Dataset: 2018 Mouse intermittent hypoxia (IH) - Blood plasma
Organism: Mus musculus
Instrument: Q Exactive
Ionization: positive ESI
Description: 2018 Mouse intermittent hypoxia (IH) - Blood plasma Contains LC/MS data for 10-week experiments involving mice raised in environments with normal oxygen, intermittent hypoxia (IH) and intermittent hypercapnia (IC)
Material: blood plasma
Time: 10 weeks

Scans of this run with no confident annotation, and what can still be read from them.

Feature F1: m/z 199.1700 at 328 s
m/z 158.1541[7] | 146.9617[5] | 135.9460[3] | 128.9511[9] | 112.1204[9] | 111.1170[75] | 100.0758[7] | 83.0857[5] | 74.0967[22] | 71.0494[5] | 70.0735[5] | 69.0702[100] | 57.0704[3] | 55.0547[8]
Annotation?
Ion C12H23O2+, likely [M+H]+ of C12H22O2; structure open.
Annotated peaks: 111.1170: C8H15+; 83.0857: C6H11+; 71.0494: C4H7O+; 69.0702: C5H9+; 55.0547: C4H7+

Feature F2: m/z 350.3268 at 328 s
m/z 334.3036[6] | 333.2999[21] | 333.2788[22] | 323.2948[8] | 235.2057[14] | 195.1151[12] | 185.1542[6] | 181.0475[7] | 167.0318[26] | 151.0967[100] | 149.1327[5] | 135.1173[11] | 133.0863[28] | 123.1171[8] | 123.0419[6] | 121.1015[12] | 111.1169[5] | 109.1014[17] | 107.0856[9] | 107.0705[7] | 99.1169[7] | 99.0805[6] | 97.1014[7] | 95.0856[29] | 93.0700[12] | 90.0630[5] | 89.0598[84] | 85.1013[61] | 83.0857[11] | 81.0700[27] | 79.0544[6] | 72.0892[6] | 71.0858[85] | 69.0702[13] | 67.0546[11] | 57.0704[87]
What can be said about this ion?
[M+NH4]+ of C19H40O4; a weak lead is 2-[2-(2-tridecoxyethoxy)ethoxy]ethanol, CCCCCCCCCCCCCOCCOCCOCCO or something close to it.
Chance of each structure for C19H40O4 [M+NH4]+: 2-[2-(2-tridecoxyethoxy)ethoxy]ethanol, CCCCCCCCCCCCCOCCOCCOCCO: 54%; 2-[2-[2-(11-methyldodecoxy)ethoxy]ethoxy]ethanol, CC(C)CCCCCCCCCCOCCOCCOCCO: 7%; none of these: 39%
Annotated peaks: 333.2999: C19H41O4+; 185.1542: C11H21O2+; 151.0967: C6H15O4+; 149.1327: C11H17+; 135.1173: C10H15+; 123.1171: C9H15+; 121.1015: C9H13+; 111.1169: C8H15+; 109.1014: C8H13+; 107.0856: C8H11+; 107.0705: C4H11O3+; 99.1169: C7H15+; 99.0805: C6H11O+; 97.1014: C7H13+; 95.0856: C7H11+; 93.0700: C7H9+; 85.1013: C6H13+; 83.0857: C6H11+; 81.0700: C6H9+; 79.0544: C6H7+; 71.0858: C5H11+; 69.0702: C5H9+; 67.0546: C5H7+; 57.0704: C4H9+

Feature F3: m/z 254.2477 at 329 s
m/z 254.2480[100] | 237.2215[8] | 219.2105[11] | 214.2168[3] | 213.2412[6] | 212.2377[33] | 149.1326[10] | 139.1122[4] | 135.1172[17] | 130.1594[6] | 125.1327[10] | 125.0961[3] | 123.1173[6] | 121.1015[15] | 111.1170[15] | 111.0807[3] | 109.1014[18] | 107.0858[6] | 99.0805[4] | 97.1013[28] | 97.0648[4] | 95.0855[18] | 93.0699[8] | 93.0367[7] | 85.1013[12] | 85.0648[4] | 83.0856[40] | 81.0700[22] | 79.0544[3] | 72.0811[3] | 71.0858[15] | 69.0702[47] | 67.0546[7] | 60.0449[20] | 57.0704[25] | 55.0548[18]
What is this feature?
Ion C16H32NO+, likely [M+H]+ of C16H31NO; structure open.
Annotated peaks: 254.2480: precursor; 237.2215: C16H29O+; 219.2105: C16H27+; 214.2168: C13H28NO+; 212.2377: C14H30N+; 139.1122: C9H15O+; 135.1172: C10H15+; 130.1594: C8H20N+; 125.1327: C9H17+; 125.0961: C8H13O+; 123.1173: C9H15+; 121.1015: C9H13+; 111.1170: C8H15+; 111.0807: C7H11O+; 109.1014: C8H13+; 107.0858: C8H11+; 99.0805: C6H11O+; 97.1013: C7H13+; 97.0648: C6H9O+; 95.0855: C7H11+; 93.0699: C7H9+; 85.1013: C6H13+; 85.0648: C5H9O+; 83.0856: C6H11+; 81.0700: C6H9+; 79.0544: C6H7+; 72.0811: C4H10N+; 71.0858: C5H11+; 69.0702: C5H9+; 67.0546: C5H7+; 60.0449: C2H6NO+; 57.0704: C4H9+; 55.0548: C4H7+

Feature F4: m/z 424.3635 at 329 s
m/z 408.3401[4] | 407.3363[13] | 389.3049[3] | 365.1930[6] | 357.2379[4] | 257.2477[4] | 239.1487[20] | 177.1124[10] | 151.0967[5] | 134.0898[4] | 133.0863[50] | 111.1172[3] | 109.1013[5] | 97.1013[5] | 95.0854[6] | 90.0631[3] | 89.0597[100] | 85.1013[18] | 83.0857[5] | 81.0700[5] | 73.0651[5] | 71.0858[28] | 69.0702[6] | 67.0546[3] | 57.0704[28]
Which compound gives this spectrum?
[M+NH4]+ of C22H46O6; a weak lead is Laureth-5, CCCCCCCCCCCCOCCOCCOCCOCCOCCO or something close to it. Class: Organooxygen compounds.
Chance of each structure for C22H46O6 [M+NH4]+: Laureth-5, CCCCCCCCCCCCOCCOCCOCCOCCOCCO: 68%; CCCCCC(C)CCCCCOCCOCCOCCOCCOCCO: 7%; CCCCCCCCC(C)CCOCCOCCOCCOCCOCCO: 6%; CCCCCCC(C)CCCCOCCOCCOCCOCCOCCO: 3%; none of these: 16%
Annotated peaks: 407.3363: C22H47O6+; 239.1487: C10H23O6+; 151.0967: C6H15O4+; 109.1013: C8H13+; 97.1013: C7H13+; 95.0854: C7H11+; 85.1013: C6H13+; 83.0857: C6H11+; 81.0700: C6H9+; 73.0651: C4H9O+; 71.0858: C5H11+; 69.0702: C5H9+; 57.0704: C4H9+

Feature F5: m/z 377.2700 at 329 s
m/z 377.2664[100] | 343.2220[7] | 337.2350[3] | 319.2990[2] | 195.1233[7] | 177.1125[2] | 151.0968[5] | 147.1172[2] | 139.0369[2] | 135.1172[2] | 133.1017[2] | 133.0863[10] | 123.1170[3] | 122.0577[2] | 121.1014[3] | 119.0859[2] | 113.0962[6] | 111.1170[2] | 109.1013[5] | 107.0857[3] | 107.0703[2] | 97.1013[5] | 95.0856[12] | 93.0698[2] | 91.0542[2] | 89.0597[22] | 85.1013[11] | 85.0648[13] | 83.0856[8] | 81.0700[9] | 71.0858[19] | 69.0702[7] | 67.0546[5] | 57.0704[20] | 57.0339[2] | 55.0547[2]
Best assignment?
Low-mass fragments fit 151.0968 C6H15O4+, 147.1172 C11H15+, 135.1172 C10H15+, 133.1017 C10H13+, 133.0863 C6H13O3+, 123.1170 C9H15+, 121.1014 C9H13+, 119.0859 C9H11+, 113.0962 C7H13O+, 111.1170 C8H15+, 109.1013 C8H13+, 107.0857 C8H11+, 107.0703 C4H11O3+, 97.1013 C7H13+, 95.0856 C7H11+, 93.0698 C7H9+, 91.0542 C7H7+, 89.0597 C4H9O2+, 85.1013 C6H13+, 85.0648 C5H9O+, 83.0856 C6H11+, 81.0700 C6H9+, 71.0858 C5H11+, 69.0702 C5H9+, 67.0546 C5H7+, 57.0704 C4H9+, 57.0339 C3H5O+, 55.0547 C4H7+. Commonly read as 133.0863 (polyethylene glycol unit), 89.0597 (polyethylene glycol unit), though other structures fit. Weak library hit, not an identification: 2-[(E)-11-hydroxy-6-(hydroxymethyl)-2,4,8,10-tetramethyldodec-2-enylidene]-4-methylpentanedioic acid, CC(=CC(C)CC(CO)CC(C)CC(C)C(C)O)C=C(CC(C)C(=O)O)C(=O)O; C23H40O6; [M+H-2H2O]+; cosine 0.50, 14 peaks.

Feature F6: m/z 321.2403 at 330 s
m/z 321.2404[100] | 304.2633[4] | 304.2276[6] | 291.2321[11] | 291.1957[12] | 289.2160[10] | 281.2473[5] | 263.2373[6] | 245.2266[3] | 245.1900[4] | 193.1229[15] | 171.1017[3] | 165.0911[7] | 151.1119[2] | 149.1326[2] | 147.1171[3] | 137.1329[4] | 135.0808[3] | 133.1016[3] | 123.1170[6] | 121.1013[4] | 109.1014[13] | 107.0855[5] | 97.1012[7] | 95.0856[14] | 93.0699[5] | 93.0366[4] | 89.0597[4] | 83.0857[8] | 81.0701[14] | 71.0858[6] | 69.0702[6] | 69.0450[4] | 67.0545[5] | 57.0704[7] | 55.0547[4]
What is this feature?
Best ion formula, uncertain: C18H34NaO3+. This scan alone may not settle the call.
Chance of each structure for C18H34O3 [M+Na]+: 12-Oxooctadecanoic acid, CCCCCCC(=O)CCCCCCCCCCC(=O)O: 5%; 9-Oxooctadecanoic acid, CCCCCCCCCC(=O)CCCCCCCC(=O)O: 3%; 13-oxo-octadecanoic acid, CCCCCC(=O)CCCCCCCCCCCC(=O)O: 3%; 10-Oxooctadecanoic acid, CCCCCCCCC(=O)CCCCCCCCC(=O)O: 3%; 8-oxo-octadecanoic acid, CCCCCCCCCCC(=O)CCCCCCC(=O)O: 3%; none of these: 83%
Annotated peaks: 321.2404: precursor; 281.2473: C18H33O2+; 263.2373: C18H31O+; 245.2266: C18H29+; 171.1017: C9H15O3+; 151.1119: C10H15O+; 149.1326: C11H17+; 147.1171: C11H15+; 137.1329: C10H17+; 135.0808: C9H11O+; 133.1016: C10H13+; 123.1170: C9H15+; 121.1013: C9H13+; 109.1014: C8H13+; 107.0855: C8H11+; 97.1012: C7H13+; 95.0856: C7H11+; 93.0699: C7H9+; 83.0857: C6H11+; 81.0701: C6H9+; 71.0858: C5H11+; 69.0702: C5H9+; 67.0545: C5H7+; 57.0704: C4H9+; 55.0547: C4H7+

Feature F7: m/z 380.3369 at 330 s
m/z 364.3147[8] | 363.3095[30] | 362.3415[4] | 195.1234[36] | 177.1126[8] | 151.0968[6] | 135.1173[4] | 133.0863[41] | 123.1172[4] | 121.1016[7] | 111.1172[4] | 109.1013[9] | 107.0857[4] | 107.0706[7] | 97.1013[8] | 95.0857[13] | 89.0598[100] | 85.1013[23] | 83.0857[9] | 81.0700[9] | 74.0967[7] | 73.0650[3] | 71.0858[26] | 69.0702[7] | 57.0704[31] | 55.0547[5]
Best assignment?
[M+NH4]+ of C20H42O5; probably 3,6,9,12-Tetraoxatetracosan-1-ol, CCCCCCCCCCCCOCCOCCOCCOCCO or a near isomer.
Chance of each structure for C20H42O5 [M+NH4]+: 3,6,9,12-Tetraoxatetracosan-1-ol, CCCCCCCCCCCCOCCOCCOCCOCCO: 77%; 2-[2-[2-[2-(5-methylundecoxy)ethoxy]ethoxy]ethoxy]ethanol, CCCCCCC(C)CCCCOCCOCCOCCOCCO: 5%; none of these: 18%
Annotated peaks: 195.1234: C8H19O5+; 151.0968: C6H15O4+; 135.1173: C10H15+; 121.1016: C9H13+; 111.1172: C8H15+; 109.1013: C8H13+; 107.0857: C8H11+; 107.0706: C4H11O3+; 97.1013: C7H13+; 95.0857: C7H11+; 85.1013: C6H13+; 83.0857: C6H11+; 81.0700: C6H9+; 71.0858: C5H11+; 69.0702: C5H9+; 57.0704: C4H9+; 55.0547: C4H7+

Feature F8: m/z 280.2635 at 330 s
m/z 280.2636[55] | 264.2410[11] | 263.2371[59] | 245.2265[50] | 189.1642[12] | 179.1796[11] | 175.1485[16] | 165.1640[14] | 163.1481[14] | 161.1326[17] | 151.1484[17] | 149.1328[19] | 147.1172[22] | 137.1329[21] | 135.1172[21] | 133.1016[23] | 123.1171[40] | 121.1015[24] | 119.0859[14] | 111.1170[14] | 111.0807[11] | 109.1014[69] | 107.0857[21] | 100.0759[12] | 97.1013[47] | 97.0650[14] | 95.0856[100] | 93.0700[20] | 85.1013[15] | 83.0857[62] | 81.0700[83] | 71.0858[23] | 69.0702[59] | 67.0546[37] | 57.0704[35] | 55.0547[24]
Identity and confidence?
A weak lead: FA 18:2 amide, C18H33NO, [M+H]+.
Annotated peaks: 280.2636: precursor; 263.2371: C18H31O+; 245.2265: C18H29+; 179.1796: C13H23+; 165.1640: C12H21+; 163.1481: C12H19+; 151.1484: C11H19+; 149.1328: C11H17+; 147.1172: C11H15+; 137.1329: C10H17+; 135.1172: C10H15+; 133.1016: C10H13+; 123.1171: C9H15+; 121.1015: C9H13+; 119.0859: C9H11+; 111.1170: C8H15+; 111.0807: C7H11O+; 109.1014: C8H13+; 107.0857: C8H11+; 100.0759: C5H10NO+; 97.1013: C7H13+; 97.0650: C6H9O+; 95.0856: C7H11+; 93.0700: C7H9+; 85.1013: C6H13+; 83.0857: C6H11+; 81.0700: C6H9+; 71.0858: C5H11+; 69.0702: C5H9+; 67.0546: C5H7+; 57.0704: C4H9+; 55.0547: C4H7+

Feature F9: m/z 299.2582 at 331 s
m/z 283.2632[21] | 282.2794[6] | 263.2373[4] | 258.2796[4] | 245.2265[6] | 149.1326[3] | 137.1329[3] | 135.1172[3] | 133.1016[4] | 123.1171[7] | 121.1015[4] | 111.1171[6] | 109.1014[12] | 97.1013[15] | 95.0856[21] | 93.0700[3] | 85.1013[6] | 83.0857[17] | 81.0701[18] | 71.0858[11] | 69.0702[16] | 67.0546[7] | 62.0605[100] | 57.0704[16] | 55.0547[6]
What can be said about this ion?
Ion C18H35O3+, likely [M+H]+ of C18H34O3; structure open. This scan alone may not settle the call.
Chance of each structure for C18H34O3 [M+H]+: 9-Oxooctadecanoic acid, CCCCCCCCCC(=O)CCCCCCCC(=O)O: 41%; 10-Oxooctadecanoic acid, CCCCCCCCC(=O)CCCCCCCCC(=O)O: 5%; FA 18:1+1O, CCCCCCCCC1OC1CCCCCCCC(=O)O: 4%; none of these: 50%
Annotated peaks: 263.2373: C18H31O+; 245.2265: C18H29+; 123.1171: C9H15+; 111.1171: C8H15+; 109.1014: C8H13+; 97.1013: C7H13+; 95.0856: C7H11+; 85.1013: C6H13+; 83.0857: C6H11+; 81.0701: C6H9+; 71.0858: C5H11+; 69.0702: C5H9+; 67.0546: C5H7+; 57.0704: C4H9+; 55.0547: C4H7+

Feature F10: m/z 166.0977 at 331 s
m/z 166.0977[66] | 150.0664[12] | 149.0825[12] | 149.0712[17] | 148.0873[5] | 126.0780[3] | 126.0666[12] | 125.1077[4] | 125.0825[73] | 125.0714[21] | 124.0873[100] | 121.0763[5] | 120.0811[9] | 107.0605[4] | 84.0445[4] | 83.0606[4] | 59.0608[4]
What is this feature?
Ion C8H12N3O+, likely [M+H]+ of C8H11N3O; structure open.
Chance of each structure for C8H11N3O [M+H]+: N-(2,5-dimethylpyrimidin-4-yl)acetamide, CC(=O)Nc1nc(C)ncc1C (in silico): 9%; CC(=O)Nc1cnc(C)nc1C (in silico): 4%; CC(=O)Nc1nc(C)cnc1C (in silico): 4%; none of these: 83%
Annotated peaks: 166.0977: precursor; 150.0664: C7H8N3O+; 149.0712: C8H9N2O+; 148.0873: C8H10N3+; 126.0666: C5H8N3O+; 125.0714: C6H9N2O+; 124.0873: C6H10N3+; 121.0763: C7H9N2+; 107.0605: C6H7N2+; 83.0606: C4H7N2+

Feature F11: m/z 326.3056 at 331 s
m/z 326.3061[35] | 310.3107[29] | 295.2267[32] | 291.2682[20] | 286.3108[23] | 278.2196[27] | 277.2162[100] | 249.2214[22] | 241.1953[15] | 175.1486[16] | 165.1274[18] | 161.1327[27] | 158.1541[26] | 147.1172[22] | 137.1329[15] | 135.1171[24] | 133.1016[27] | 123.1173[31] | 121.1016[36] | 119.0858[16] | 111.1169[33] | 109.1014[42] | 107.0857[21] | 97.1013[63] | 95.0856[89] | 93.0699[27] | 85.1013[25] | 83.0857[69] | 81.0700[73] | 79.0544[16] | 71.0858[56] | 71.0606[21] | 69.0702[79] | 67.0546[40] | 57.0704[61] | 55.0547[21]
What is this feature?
Composition C20H40NO2+; not identified further.
Annotated peaks: 326.3061: precursor; 291.2682: C20H35O+; 249.2214: C17H29O+; 175.1486: C13H19+; 165.1274: C11H17O+; 161.1327: C12H17+; 158.1541: C9H20NO+; 147.1172: C11H15+; 137.1329: C10H17+; 135.1171: C10H15+; 133.1016: C10H13+; 123.1173: C9H15+; 121.1016: C9H13+; 119.0858: C9H11+; 111.1169: C8H15+; 109.1014: C8H13+; 107.0857: C8H11+; 97.1013: C7H13+; 95.0856: C7H11+; 93.0699: C7H9+; 85.1013: C6H13+; 83.0857: C6H11+; 81.0700: C6H9+; 79.0544: C6H7+; 71.0858: C5H11+; 69.0702: C5H9+; 67.0546: C5H7+; 57.0704: C4H9+; 55.0547: C4H7+

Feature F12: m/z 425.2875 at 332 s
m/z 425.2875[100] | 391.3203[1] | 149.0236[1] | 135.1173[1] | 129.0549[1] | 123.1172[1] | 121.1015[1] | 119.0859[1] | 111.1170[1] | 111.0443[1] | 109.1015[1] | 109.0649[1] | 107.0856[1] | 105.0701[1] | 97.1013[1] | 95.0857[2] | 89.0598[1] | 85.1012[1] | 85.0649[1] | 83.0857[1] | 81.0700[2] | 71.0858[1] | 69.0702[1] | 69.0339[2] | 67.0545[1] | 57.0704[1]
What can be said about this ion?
Ion C22H42NaO6+, likely [M+Na]+ of C22H42O6; structure open.
Annotated peaks: 425.2875: precursor; 135.1173: C10H15+; 129.0549: C6H9O3+; 123.1172: C9H15+; 121.1015: C9H13+; 119.0859: C9H11+; 111.1170: C8H15+; 111.0443: C6H7O2+; 109.1015: C8H13+; 109.0649: C7H9O+; 107.0856: C8H11+; 105.0701: C8H9+; 97.1013: C7H13+; 95.0857: C7H11+; 85.1012: C6H13+; 85.0649: C5H9O+; 83.0857: C6H11+; 81.0700: C6H9+; 71.0858: C5H11+; 69.0702: C5H9+; 69.0339: C4H5O+; 67.0545: C5H7+; 57.0704: C4H9+

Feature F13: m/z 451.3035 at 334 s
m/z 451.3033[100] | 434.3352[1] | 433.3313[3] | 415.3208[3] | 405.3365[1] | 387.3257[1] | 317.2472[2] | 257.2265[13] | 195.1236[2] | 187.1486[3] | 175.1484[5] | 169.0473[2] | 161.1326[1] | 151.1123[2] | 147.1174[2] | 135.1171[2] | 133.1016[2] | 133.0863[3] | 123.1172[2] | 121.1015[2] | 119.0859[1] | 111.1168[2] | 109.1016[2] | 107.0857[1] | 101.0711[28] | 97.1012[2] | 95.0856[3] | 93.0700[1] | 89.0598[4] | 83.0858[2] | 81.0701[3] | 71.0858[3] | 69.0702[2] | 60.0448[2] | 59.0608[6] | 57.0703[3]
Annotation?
Low-mass fragments fit 161.1326 C12H17+, 151.1123 C10H15O+, 147.1174 C11H15+, 135.1171 C10H15+, 133.1016 C10H13+, 133.0863 C6H13O3+, 123.1172 C9H15+, 121.1015 C9H13+, 111.1168 C8H15+, 109.1016 C8H13+, 107.0857 C8H11+, 101.0711 C4H9N2O+, 97.1012 C7H13+, 95.0856 C7H11+, 89.0598 C4H9O2+, 83.0858 C6H11+, 81.0701 C6H9+, 71.0858 C5H11+, 69.0702 C5H9+, 60.0448 C2H6NO+, 59.0608 C2H7N2+, 57.0703 C4H9+.

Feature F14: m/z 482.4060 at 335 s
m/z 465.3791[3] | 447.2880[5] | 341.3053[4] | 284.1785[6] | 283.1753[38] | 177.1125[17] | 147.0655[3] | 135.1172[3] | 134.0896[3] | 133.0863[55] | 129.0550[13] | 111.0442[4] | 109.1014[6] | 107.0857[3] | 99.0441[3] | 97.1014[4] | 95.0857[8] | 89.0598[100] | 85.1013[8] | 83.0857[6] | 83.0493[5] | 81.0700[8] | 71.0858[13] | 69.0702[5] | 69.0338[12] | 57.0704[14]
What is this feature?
Ion C25H56NO7+, likely [M+NH4]+ of C25H52O7; structure open.
Chance of each structure for C25H52O7 [M+NH4]+: CCCCCCCCCCCCCOCCOCCOCCOCCOCCOCCO: 13%; CCCCCCCCCCCC(C)OCCOCCOCCOCCOCCOCCO (in silico): 7%; none of these: 80%
Annotated peaks: 283.1753: C12H27O7+; 129.0550: C6H9O3+; 109.1014: C8H13+; 95.0857: C7H11+; 85.1013: C6H13+; 83.0857: C6H11+; 83.0493: C5H7O+; 81.0700: C6H9+; 71.0858: C5H11+; 69.0702: C5H9+; 69.0338: C4H5O+; 57.0704: C4H9+

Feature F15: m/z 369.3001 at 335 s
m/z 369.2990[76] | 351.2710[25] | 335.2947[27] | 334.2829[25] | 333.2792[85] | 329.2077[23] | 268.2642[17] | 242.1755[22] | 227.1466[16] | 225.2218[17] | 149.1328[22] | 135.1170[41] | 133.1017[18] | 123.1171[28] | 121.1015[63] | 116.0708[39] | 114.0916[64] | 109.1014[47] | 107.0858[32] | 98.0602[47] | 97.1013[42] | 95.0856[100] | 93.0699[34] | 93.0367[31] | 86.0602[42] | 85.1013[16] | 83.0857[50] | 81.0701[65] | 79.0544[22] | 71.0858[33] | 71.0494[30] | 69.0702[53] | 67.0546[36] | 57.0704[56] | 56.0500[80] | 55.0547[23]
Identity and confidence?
Best ion formula, uncertain: C22H41O4+.
Annotated peaks: 369.2990: precursor; 333.2792: C22H37O2+; 225.2218: C15H29O+; 149.1328: C11H17+; 135.1170: C10H15+; 133.1017: C10H13+; 123.1171: C9H15+; 121.1015: C9H13+; 109.1014: C8H13+; 107.0858: C8H11+; 97.1013: C7H13+; 95.0856: C7H11+; 93.0699: C7H9+; 85.1013: C6H13+; 83.0857: C6H11+; 81.0701: C6H9+; 79.0544: C6H7+; 71.0858: C5H11+; 71.0494: C4H7O+; 69.0702: C5H9+; 67.0546: C5H7+; 57.0704: C4H9+; 55.0547: C4H7+

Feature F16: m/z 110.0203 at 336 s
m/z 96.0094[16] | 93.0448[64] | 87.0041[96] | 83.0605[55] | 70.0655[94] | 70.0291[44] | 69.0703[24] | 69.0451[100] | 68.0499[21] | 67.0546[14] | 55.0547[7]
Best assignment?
Low-mass fragments fit 70.0291 C3H4NO+.
